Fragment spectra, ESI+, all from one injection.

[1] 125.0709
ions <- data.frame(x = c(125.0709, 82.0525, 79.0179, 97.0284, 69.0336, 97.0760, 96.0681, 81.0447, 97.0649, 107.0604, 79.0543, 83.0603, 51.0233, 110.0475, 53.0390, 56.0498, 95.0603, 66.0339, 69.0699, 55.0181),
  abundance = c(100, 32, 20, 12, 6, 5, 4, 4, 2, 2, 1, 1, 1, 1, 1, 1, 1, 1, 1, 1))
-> C6H9N2O+; most likely C6H8N2O as [M+H]+. No structure assigned. Estimated probability 0.74. Retention time: 7.7 min.
Assigned peaks: 69.0336 = C4H5O+; 79.0179 = C5H3O+; 81.0447 = C4H5N2+; 83.0603 = C4H7N2+; 97.0760 = C5H9N2+; 107.0604 = C6H7N2+; 125.0709 = C6H9N2O+ (precursor)

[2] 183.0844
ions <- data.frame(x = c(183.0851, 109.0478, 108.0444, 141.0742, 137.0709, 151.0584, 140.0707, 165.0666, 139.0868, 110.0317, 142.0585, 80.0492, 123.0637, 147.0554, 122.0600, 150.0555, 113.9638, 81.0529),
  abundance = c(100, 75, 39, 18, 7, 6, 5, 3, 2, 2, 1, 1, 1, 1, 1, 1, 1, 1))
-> Ion formula C9H12NO3+; adduct and structure open. What was isolated is the M+1 isotope of that ion. Retention time: 7.7 min.

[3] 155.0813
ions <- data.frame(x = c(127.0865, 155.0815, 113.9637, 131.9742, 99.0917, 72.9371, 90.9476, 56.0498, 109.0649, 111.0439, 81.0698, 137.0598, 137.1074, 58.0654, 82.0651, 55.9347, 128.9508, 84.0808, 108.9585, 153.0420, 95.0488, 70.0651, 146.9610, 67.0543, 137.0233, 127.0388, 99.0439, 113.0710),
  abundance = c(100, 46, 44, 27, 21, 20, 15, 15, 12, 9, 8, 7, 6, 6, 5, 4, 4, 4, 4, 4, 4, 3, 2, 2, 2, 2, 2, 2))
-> Likely Cyclo-prolylglycine, O=C1NCC(=O)N2CCCC12 or a close isomer (C7H10N2O2, [M+H]+). Estimated probability 0.79. Retention time: 7.8 min.
Chance of each structure for C7H10N2O2 [M+H]+: Cyclo-prolylglycine, O=C1NCC(=O)N2CCCC12, p=0.79; something else, p=0.21
Assigned peaks: 56.0498 = C3H6N+; 58.0654 = C3H8N+; 81.0698 = C6H9+; 82.0651 = C5H8N+; 84.0808 = C5H10N+; 99.0917 = C5H11N2+; 111.0439 = C6H7O2+; 127.0865 = C6H11N2O+; 155.0815 = C7H11N2O2+ (precursor)

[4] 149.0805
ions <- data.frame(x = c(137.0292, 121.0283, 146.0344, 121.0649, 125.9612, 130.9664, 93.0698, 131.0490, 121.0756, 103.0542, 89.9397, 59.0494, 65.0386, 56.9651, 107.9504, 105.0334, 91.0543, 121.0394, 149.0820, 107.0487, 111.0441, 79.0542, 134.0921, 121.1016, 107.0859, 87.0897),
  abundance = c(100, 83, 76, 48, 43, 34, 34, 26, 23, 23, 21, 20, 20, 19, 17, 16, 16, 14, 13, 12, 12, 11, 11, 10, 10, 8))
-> Ion formula probably C6H13O4+. Retention time: 7.8 min.

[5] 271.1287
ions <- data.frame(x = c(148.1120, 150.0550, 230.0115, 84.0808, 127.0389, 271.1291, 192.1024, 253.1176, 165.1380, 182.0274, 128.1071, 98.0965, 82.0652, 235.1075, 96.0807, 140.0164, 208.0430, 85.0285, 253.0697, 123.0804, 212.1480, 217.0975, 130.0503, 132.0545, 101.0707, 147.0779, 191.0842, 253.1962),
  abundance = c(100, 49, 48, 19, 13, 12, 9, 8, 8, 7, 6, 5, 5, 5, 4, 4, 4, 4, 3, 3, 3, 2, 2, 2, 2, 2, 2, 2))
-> Ion formula probably C12H19N2O5+. Estimated probability 0.66. Retention time: 7.9 min.
Assigned peaks: 82.0652 = C5H8N+; 84.0808 = C5H10N+; 96.0807 = C6H10N+; 98.0965 = C6H12N+; 127.0389 = C6H7O3+; 128.1071 = C7H14NO+; 148.1120 = C10H14N+; 150.0550 = C8H8NO2+; 165.1380 = C10H17N2+; 192.1024 = C11H14NO2+; 235.1075 = C12H15N2O3+; 253.1176 = C12H17N2O4+; 271.1291 = C12H19N2O5+ (precursor)

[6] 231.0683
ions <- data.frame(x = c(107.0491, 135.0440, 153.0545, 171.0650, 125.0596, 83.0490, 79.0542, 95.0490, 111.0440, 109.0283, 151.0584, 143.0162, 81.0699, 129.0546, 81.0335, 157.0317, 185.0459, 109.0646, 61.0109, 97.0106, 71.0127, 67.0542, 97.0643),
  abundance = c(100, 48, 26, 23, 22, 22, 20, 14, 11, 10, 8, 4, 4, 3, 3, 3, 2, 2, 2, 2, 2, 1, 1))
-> Ion formula probably C10H15O4S+. Estimated probability 0.86. Retention time: 7.9 min.
Assigned peaks: 79.0542 = C6H7+; 83.0490 = C5H7O+; 95.0490 = C6H7O+; 107.0491 = C7H7O+; 109.0283 = C6H5O2+; 111.0440 = C6H7O2+; 125.0596 = C7H9O2+; 135.0440 = C8H7O2+; 143.0162 = C6H7O2S+; 151.0584 = C9H11S+; 153.0545 = C8H9O3+; 171.0650 = C8H11O4+

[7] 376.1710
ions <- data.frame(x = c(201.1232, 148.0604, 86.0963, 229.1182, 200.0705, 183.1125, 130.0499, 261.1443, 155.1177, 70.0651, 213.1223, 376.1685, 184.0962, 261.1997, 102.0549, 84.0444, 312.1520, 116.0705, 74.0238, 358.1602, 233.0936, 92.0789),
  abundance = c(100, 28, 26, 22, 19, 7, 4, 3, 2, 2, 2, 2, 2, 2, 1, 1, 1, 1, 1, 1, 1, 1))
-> Tentatively Asp-Leu-Glu, CC(C)CC(NC(=O)C(N)CC(=O)O)C(=O)NC(CCC(=O)O)C(=O)O or a related isomer (C15H25N3O8, [M+H]+). Estimated probability 0.51. Retention time: 7.9 min.
Chance of each structure for C15H25N3O8 [M+H]+: Asp-Ile-Glu, CCC(C)C(NC(=O)C(N)CC(=O)O)C(=O)NC(CCC(=O)O)C(=O)O, p=0.11; Asp-Leu-Glu, CC(C)CC(NC(=O)C(N)CC(=O)O)C(=O)NC(CCC(=O)O)C(=O)O, p=0.09; CC(C)CC(NC(=O)CC(N)C(=O)O)C(=O)NC(CCC(=O)O)C(=O)O (in silico), p=0.04; something else, p=0.76
Assigned peaks: 86.0963 = C5H12N+; 130.0499 = C5H8NO3+; 148.0604 = C5H10NO4+; 183.1125 = C9H15N2O2+; 200.0705 = C12H10NO2+; 201.1232 = C9H17N2O3+; 229.1182 = C10H17N2O4+; 376.1685 = C15H26N3O8+ (precursor)

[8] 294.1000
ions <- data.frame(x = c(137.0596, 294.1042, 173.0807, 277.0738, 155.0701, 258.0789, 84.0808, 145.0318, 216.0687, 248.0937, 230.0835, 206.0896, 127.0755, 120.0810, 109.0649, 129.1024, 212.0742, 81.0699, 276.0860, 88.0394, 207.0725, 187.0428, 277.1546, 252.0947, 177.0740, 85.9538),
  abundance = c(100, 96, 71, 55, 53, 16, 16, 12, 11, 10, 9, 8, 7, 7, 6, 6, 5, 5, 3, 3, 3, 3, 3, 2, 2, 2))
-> Neutral losses: NH3 to 277.0738, 2 H2O to 258.0789. Formula candidates: C11H20NO6S+ 0.70. Top candidate: [M+H]+ of C11H19NO6S. Assuming C11H20NO6S+: main product ions: 277.0738 C11H17O6S+, 258.0789 C11H16NO4S+, 230.0835 C10H16NO3S+, 216.0687 C9H14NO3S+, 212.0742 C10H14NO2S+, 173.0807 C8H13O4+, 155.0701 C8H11O3+, 145.0318 C6H9O2S+, 137.0596 C8H9O2+, 127.0755 C7H11O2+, 120.0810 C8H10N+, 109.0649 C7H9O+, 84.0808 C5H10N+, 81.0699 C6H9+. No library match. Retention time: 7.9 min.

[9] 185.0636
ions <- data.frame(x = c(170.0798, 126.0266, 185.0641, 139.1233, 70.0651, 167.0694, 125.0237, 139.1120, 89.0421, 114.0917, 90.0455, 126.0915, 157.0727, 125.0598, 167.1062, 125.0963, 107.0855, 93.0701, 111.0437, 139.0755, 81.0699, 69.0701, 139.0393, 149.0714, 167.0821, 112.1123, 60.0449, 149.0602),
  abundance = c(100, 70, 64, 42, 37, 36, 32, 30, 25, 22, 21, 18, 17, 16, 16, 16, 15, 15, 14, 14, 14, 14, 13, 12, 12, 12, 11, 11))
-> Low-mass fragments fit 139.0755 C8H11O2+, 125.0963 C8H13O+, 125.0598 C7H9O2+, 111.0437 C6H7O2+, 107.0855 C8H11+, 93.0701 C7H9+, 81.0699 C6H9+, 69.0701 C5H9+, 60.0449 C2H6NO+. No confident formula. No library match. Retention time: 7.9 min.

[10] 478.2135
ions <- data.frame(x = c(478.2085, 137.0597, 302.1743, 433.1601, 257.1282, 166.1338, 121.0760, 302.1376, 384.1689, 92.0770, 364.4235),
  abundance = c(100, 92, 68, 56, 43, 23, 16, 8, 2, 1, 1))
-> Low-mass fragments fit 166.1338 C9H16N3+, 137.0597 C8H9O2+, 121.0760 C7H9N2+. No confident formula. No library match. Retention time: 8.0 min.

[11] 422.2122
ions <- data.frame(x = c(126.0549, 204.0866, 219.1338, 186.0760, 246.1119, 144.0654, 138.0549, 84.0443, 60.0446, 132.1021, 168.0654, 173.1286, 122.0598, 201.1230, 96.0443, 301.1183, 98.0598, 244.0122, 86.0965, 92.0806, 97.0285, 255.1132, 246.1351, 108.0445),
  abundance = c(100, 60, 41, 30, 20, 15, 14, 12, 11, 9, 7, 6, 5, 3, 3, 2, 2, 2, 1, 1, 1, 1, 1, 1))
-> C17H32N3O9+; most likely C17H31N3O9 as [M+H]+. No structure assigned. Estimated probability 0.90. Retention time: 8.0 min.
Chance of each structure for C17H31N3O9 [M+H]+: CC(=O)NC1C(OC(C)C(N)C(=O)NC(C(=O)O)C(C)C)OC(CO)C(O)C1O (in silico), p=0.17; something else, p=0.83
Assigned peaks: 60.0446 = C2H6NO+; 84.0443 = C4H6NO+; 122.0598 = C7H8NO+; 126.0549 = C6H8NO2+; 132.1021 = C6H14NO2+; 138.0549 = C7H8NO2+; 144.0654 = C6H10NO3+; 168.0654 = C8H10NO3+; 173.1286 = C8H17N2O2+; 186.0760 = C8H12NO4+; 204.0866 = C8H14NO5+; 219.1338 = C9H19N2O4+; 246.1119 = C14H16NO3+

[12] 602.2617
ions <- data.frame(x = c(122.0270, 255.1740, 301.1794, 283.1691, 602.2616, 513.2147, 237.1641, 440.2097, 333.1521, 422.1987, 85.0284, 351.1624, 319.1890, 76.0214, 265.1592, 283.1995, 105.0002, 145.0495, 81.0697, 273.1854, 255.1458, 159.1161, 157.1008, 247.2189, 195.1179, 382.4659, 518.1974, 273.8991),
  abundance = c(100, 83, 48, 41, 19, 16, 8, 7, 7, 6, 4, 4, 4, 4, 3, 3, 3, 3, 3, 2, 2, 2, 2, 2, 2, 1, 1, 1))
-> Ion formula probably C28H44NO11S+. Estimated probability 0.76. Retention time: 8.0 min.
Assigned peaks: 122.0270 = C3H8NO2S+; 237.1641 = C18H21+; 255.1740 = C18H23O+; 283.1691 = C19H23O2+; 301.1794 = C19H25O3+; 333.1521 = C19H25O3S+; 422.1987 = C22H32NO5S+; 440.2097 = C22H34NO6S+; 513.2147 = C25H37O9S+; 602.2616 = C28H44NO11S+ (precursor)

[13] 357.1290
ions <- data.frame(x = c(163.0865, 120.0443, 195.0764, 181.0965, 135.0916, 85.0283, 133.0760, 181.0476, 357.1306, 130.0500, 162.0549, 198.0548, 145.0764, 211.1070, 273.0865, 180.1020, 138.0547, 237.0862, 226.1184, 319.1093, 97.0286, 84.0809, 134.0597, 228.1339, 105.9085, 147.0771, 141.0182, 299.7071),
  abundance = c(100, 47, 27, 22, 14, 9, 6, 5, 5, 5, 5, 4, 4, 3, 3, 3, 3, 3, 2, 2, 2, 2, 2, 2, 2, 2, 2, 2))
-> Ion formula probably C15H21N2O8+. Estimated probability 0.58. Retention time: 8.1 min.
Assigned peaks: 85.0283 = C4H5O2+; 120.0443 = C7H6NO+; 130.0500 = C5H8NO3+; 133.0760 = C8H9N2+; 135.0916 = C8H11N2+; 162.0549 = C9H8NO2+; 163.0865 = C9H11N2O+; 181.0965 = C9H13N2O2+; 195.0764 = C9H11N2O3+; 198.0548 = C12H8NO2+; 357.1306 = C15H21N2O8+ (precursor)

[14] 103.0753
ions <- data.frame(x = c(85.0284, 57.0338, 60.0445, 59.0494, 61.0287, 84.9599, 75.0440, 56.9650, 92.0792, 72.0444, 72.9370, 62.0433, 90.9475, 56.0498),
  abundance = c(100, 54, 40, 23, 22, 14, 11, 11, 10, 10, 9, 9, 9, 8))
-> C5H11O2+; most likely C5H10O2 as [M+H]+. No structure assigned. Retention time: 8.1 min.

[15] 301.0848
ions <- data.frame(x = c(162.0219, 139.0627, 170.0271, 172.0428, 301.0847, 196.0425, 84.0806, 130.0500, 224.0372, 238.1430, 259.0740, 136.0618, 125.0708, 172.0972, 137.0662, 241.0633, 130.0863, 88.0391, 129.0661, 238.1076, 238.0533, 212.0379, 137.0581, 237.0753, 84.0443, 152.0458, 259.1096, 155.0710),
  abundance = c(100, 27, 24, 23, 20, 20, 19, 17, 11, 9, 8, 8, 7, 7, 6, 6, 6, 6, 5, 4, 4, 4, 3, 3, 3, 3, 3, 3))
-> Ion formula probably C12H17N2O5S+. Estimated probability 0.57. Retention time: 8.1 min.
Assigned peaks: 84.0806 = C5H10N+; 88.0391 = C3H6NO2+; 125.0708 = C6H9N2O+; 129.0661 = C5H9N2O2+; 130.0500 = C5H8NO3+; 130.0863 = C6H12NO2+; 139.0627 = C7H9NO2+•; 162.0219 = C5H8NO3S+; 170.0271 = C7H8NO2S+; 172.0428 = C7H10NO2S+; 172.0972 = C8H14NO3+; 196.0425 = C9H10NO2S+; 212.0379 = C9H10NO3S+; 224.0372 = C10H10NO3S+; 238.0533 = C11H12NO3S+; 238.1076 = C12H16NO4+; 241.0633 = C10H13N2O3S+; 259.0740 = C10H15N2O4S+; 301.0847 = C12H17N2O5S+ (precursor)

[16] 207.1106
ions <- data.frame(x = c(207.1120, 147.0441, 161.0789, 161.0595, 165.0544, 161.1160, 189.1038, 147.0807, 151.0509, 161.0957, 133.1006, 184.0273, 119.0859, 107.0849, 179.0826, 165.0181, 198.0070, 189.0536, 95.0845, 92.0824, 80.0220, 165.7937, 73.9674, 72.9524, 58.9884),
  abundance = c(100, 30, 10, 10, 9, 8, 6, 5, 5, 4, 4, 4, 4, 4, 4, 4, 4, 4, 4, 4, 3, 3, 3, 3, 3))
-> Low-mass fragments fit 133.1006 C10H13+, 107.0849 C8H11+. No confident formula. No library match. Retention time: 8.1 min.

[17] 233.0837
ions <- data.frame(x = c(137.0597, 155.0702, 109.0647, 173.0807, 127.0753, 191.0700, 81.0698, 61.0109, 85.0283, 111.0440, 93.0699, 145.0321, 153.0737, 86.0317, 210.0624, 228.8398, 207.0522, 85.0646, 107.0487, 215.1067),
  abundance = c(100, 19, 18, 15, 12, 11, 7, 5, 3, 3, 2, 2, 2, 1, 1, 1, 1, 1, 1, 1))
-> Ion formula probably C10H17O4S+. Estimated probability 0.87. Retention time: 8.1 min.
Assigned peaks: 61.0109 = C2H5S+; 81.0698 = C6H9+; 109.0647 = C7H9O+; 127.0753 = C7H11O2+; 137.0597 = C8H9O2+; 155.0702 = C8H11O3+; 173.0807 = C8H13O4+

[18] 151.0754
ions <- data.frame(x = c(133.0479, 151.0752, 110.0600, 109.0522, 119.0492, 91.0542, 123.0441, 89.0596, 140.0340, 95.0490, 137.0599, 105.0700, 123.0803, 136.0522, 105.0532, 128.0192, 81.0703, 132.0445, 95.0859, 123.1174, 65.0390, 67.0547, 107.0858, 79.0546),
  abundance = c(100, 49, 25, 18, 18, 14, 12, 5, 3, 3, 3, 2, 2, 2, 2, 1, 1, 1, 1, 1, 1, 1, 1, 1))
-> C9H11O2+; most likely C9H10O2 as [M+H]+. No structure assigned. Much of the strong signal is not assigned to this ion. Retention time: 8.2 min.

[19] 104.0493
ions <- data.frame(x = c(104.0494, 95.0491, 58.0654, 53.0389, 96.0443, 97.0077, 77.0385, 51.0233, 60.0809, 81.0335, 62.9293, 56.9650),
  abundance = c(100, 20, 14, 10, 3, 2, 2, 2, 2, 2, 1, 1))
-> Ion formula C7H6N+; adduct and structure open. Retention time: 8.2 min.

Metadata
Organism: Homo sapiens
This injection: method: LC-MS/MS positive, data-dependent MS2 setting IE1; treatment: nonsmokers; material: urine
Project: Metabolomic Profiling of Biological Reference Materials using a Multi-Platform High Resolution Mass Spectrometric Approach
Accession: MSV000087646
